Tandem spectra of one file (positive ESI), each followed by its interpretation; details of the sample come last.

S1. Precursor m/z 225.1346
61.040 10
72.081 19 C4H10N+ loss of C6H7N3O2
80.050 11 C5H6N+ loss of C5H11N3O2
85.028 10 C4H5O2+ loss of C6H12N4
93.070 10 C7H9+ loss of C3H8N4O2
105.045 12 C6H5N2+ loss of C4H12N2O2
114.066 14 C4H8N3O+ loss of C6H9NO
114.103 14 C5H12N3+ loss of C5H5NO2
119.085 8
120.081 8 C8H10N+ loss of C2H7N3O2
121.065 8 C8H9O+ loss of C2H8N4O
122.096 98 C8H12N+ loss of C2H5N3O2
123.117 8
139.123 11 C8H15N2+ loss of C2H2N2O2
147.091 46 C9H11N2+ loss of CH6N2O2
161.096 12
164.071 22 C9H10NO2+ loss of CH7N3
164.118 67 C9H14N3+ loss of CH3NO2
179.070 8
181.145 95 C9H17N4+ loss of CO2
207.116 10
225.135 100 precursor
Interpretation: Best ion formula, uncertain: C10H17N4O2+. The call may need more than this one scan. RT = 2.2 min

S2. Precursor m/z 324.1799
60.081 7 C3H10N+
85.028 100 C4H5O2+
136.076 7 C8H10NO+ loss of C9H16O4
145.065 4
162.055 7 C9H8NO2+ loss of C8H18O3
162.113 21 C7H16NO3+ loss of C10H10O2
163.075 35 C10H11O2+ loss of C7H15NO3
181.086 9 C10H13O3+ loss of C7H13NO2
247.052 10
264.086 3
265.107 25 C14H17O5+ loss of C3H9N
324.180 43 precursor
Interpretation: Ion C17H26NO5+, likely [M+H]+ of C17H25NO5; structure open. Class: Fatty Acyls. RT = 2.2 min

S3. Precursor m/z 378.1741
70.065 6
81.070 4 C6H9+
86.096 70
93.070 5 C7H9+
104.053 12
109.101 5 C8H13+
114.066 9
116.071 4
121.101 34 C9H13+
133.032 8
139.112 7 C9H15O+
141.019 5 C6H5O4+
149.096 8 C10H13O+
150.058 24
155.118 9
167.107 52 C10H15O2+
184.097 5 C9H14NO3+ loss of C7H14O6
185.117 10 C10H17O3+ loss of C6H11NO6
201.123 100
202.127 4
229.118 15
232.108 4
Interpretation: Best ion formula, uncertain: C16H28NO9+. This scan alone may not settle the call. RT = 2.3 min

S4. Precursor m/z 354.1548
60.081 15 C3H10N+
85.028 22 C4H5O2+
114.066 4
118.065 12 C8H8N+
141.054 3
144.044 3
144.102 7 C7H14NO2+
151.039 100 C8H7O3+
152.042 3
162.055 54 C9H8NO2+ loss of C8H16O5
162.113 4
178.049 4
179.083 5
193.050 9 C10H9O4+ loss of C7H15NO3
211.060 3
252.018 4
270.028 4
294.181 22
354.155 49 precursor
Interpretation: Best ion formula, uncertain: C17H24NO7+. RT = 2.4 min

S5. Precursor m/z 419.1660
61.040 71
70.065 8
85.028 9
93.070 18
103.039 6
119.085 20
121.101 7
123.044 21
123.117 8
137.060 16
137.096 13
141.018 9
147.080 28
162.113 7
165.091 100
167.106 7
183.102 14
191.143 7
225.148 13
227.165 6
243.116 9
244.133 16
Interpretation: Formula candidates: C17H27N2O10+ 0.75. If right, neutral C17H26N2O10, [M+H]+. Assuming C17H27N2O10+: fragment formulas: 244.133 C15H18NO2+, 225.148 C13H21O3+, 191.143 C13H19O+, 183.102 C10H15O3+, 167.106 C10H15O2+, 165.091 C10H13O2+, 162.113 C7H16NO3+, 147.080 C10H11O+, 141.018 C6H5O4+, 137.096 C9H13O+, 137.060 C8H9O2+, 123.117 C9H15+, 123.044 C7H7O2+, 121.101 C9H13+, 119.085 C9H11+, 103.039 C4H7O3+, 93.070 C7H9+, 85.028 C4H5O2+, 70.065 C4H8N+. RT = 2.4 min

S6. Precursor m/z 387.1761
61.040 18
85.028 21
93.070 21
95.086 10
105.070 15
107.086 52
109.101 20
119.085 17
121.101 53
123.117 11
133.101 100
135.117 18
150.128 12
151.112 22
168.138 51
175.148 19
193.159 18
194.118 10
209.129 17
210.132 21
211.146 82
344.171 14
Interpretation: Mass differences fit HNCO to 344.171, C6H8O6 to 211.146. Low-mass fragments fit 168.138 C10H18NO+, 151.112 C10H15O+, 150.128 C10H16N+, 135.117 C10H15+, 133.101 C10H13+, 123.117 C9H15+, 121.101 C9H13+, 119.085 C9H11+, 109.101 C8H13+, 107.086 C8H11+, 105.070 C8H9+, 95.086 C7H11+, 93.070 C7H9+, 85.028 C4H5O2+. RT = 2.6 min

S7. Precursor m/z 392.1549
75.044 8 C3H7O2+
85.028 10 C4H5O2+
93.070 4 C7H9+
105.034 9 C7H5O+
107.085 12 C8H11+
115.050 5
135.080 11 C9H11O+
137.023 33 C7H5O3+
138.027 4
141.018 6 C6H5O4+
149.023 22 C8H5O3+
153.091 100 C9H13O2+
154.094 4
155.118 11
163.075 4
181.086 29 C10H13O3+
183.113 19
199.097 13 C10H15O4+ loss of C6H11NO6
215.070 79 C13H11O3+ loss of C3H15NO7
215.139 5
216.074 22
216.160 10 C11H22NO3+ loss of C5H4O7
Interpretation: Ion C16H26NO10+, likely [M+NH4]+ of C16H22O10; structure open. RT = 2.6 min

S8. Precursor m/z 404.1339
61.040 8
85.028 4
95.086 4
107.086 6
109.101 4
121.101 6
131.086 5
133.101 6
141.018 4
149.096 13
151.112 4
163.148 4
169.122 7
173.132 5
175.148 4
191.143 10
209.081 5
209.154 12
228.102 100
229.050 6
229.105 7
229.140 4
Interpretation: Mass differences fit C6H8O6 to 228.102. Formula candidates: C20H22NO8+ 0.85. Assuming C20H22NO8+: fragments: 229.050 C13H9O4+, 228.102 C14H14NO2+, 209.081 C11H13O4+, 173.132 C13H17+, 169.122 C10H17O2+, 151.112 C10H15O+, 149.096 C10H13O+, 141.018 C6H5O4+, 133.101 C10H13+, 131.086 C10H11+, 121.101 C9H13+, 107.086 C8H11+. RT = 2.7 min

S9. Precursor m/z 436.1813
61.040 5
72.081 4
85.029 6 C4H5O2+
93.070 6 C7H9+
111.044 5 C6H7O2+
121.101 19 C9H13+
131.086 12 C10H11+
141.018 7 C6H5O4+
149.096 73 C10H13O+
150.100 4
155.118 4
165.091 3
167.107 100 C10H15O2+
168.110 4
172.144 4
203.094 6
265.086 10
290.081 4
291.064 8
347.139 4
348.123 18
419.197 18
Interpretation: Best ion formula, uncertain: C18H30NO11+. RT = 2.8 min

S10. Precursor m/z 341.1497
60.081 11 C3H10N+
70.065 11 C4H8N+
82.065 14 C5H8N+
84.081 37 C5H10N+
85.029 55 C4H5O2+
86.097 13 C5H12N+
116.071 17 C5H10NO2+
130.065 49 C9H8N+
135.080 10 C9H11O+
137.060 100 C8H9O2+
148.076 17 C9H10NO+ loss of C10H11NO3
163.075 11 C10H11O2+ loss of C9H10N2O2
166.086 21 C9H12NO2+ loss of C10H9NO2
178.086 43 C10H12NO2+ loss of C9H9NO2
179.070 9 C10H11O3+ loss of C9H10N2O
181.134 22
188.071 53 C11H10NO2+ loss of C8H11NO2
205.097 27 C11H13N2O2+ loss of C8H8O2
209.129 15 C11H17N2O2+ loss of C8H4O2
264.102 11 C17H14NO2+ loss of C2H7NO2
277.142 9
324.124 17 C19H18NO4+ loss of NH3
Interpretation: [M+H]+ of C19H20N2O4; a weak lead is COc1cc(CNC(Cc2c[nH]c3ccccc23)C(=O)O)ccc1O or something close to it. RT = 2.8 min.
Chance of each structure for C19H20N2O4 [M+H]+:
  COc1cc(CNC(Cc2c[nH]c3ccccc23)C(=O)O)ccc1O, p=22%
  none of these, p=78%

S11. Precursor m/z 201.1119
67.055 7 C5H7+ loss of C5H10O4
81.070 4 C6H9+ loss of C4H8O4
91.054 15 C7H7+ loss of C3H10O4
93.070 14 C7H9+ loss of C3H8O4
95.085 27 C7H11+ loss of C3H6O4
101.023 15 C4H5O3+ loss of C6H12O
109.101 21 C8H13+ loss of C2H4O4
119.086 95 C9H11+ loss of CH6O4
132.970 10
137.096 100 C9H13O+ loss of CH2O2 + H2O
138.099 3
145.101 7
147.080 11 C10H11O+ loss of 3 H2O
150.980 4
154.123 49
155.107 9 C9H15O2+ loss of CH2O2
155.126 9
159.117 5
165.091 14 C10H13O2+ loss of 2 H2O
173.133 5
183.102 4 C10H15O3+ loss of H2O
201.112 36 precursor
Interpretation: Ion C10H17O4+, likely [M+H]+ of C10H16O4; structure open. RT = 3.0 min

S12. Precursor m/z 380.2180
74.060 5 C3H8NO+
81.070 5 C6H9+
86.096 20 C5H12N+
95.086 11 C7H11+
101.071 28 C4H9N2O+
109.101 7 C8H13+
113.060 3
120.081 5 C8H10N+
123.117 25 C9H15+
133.101 4 C10H13+
141.018 5 C6H5O4+
142.123 7 C8H16NO+
143.118 3
151.112 19 C10H15O+
166.086 4 C9H12NO2+
169.122 18 C10H17O2+
187.144 100 C9H19N2O2+ loss of C10H11NO3
188.148 4
215.139 12 C10H19N2O3+ loss of C9H11NO2
Interpretation: [M+H]+ of C19H29N3O5; a weak lead is Thr-Ile-Phe, CCC(C)C(NC(=O)C(N)C(C)O)C(=O)NC(Cc1ccccc1)C(=O)O or something close to it. Class: Polypeptides. RT = 3.1 min.
Chance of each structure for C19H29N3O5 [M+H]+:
  Thr-Ile-Phe, CCC(C)C(NC(=O)C(N)C(C)O)C(=O)NC(Cc1ccccc1)C(=O)O, p=44%
  Thr-Leu-Phe, CC(C)CC(NC(=O)C(N)C(C)O)C(=O)NC(Cc1ccccc1)C(=O)O, p=7%
  none of these, p=49%

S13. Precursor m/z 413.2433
81.070 8 C6H9+
84.081 7 C5H10N+
85.028 36 C4H5O2+
95.086 7 C7H11+
107.049 28 C7H7O+
107.085 7 C8H11+
119.086 7 C9H11+
122.096 20 C8H12N+
135.117 8 C10H15+
141.018 6 C6H5O4+
145.101 7 C11H13+
161.132 6 C12H17+
164.107 11 C10H14NO+
170.060 8 C11H8NO+
177.091 6 C11H13O2+
182.117 100 C10H16NO2+
201.164 9 C15H21+
219.174 8 C15H23O+ loss of C9H10N2O3
247.180 23 C15H23N2O+ loss of C9H10O3
307.201 44 C17H27N2O3+ loss of C7H6O
332.243 31
333.245 12
Interpretation: Best ion formula, uncertain: C24H33N2O4+. RT = 3.2 min

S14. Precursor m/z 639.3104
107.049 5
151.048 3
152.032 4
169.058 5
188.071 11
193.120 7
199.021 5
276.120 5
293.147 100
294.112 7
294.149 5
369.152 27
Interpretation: Low-mass fragments fit 107.049 C7H7O+. RT = 3.2 min

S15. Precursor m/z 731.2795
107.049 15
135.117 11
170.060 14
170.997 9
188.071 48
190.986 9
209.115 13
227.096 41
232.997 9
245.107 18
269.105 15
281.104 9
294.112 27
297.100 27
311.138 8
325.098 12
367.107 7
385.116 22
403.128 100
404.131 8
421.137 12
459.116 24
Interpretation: Low-mass fragments fit 135.117 C10H15+, 107.049 C7H7O+. RT = 3.2 min

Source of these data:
Source: Homo sapiens
MS platform: Q Exactive
Preparation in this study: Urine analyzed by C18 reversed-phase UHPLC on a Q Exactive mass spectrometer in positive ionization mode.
Method: C18 RP-UHPLC positive mode, Q Exactive
Clinical group: healthy
Material: urine
Title: SEED Grants - - Urine
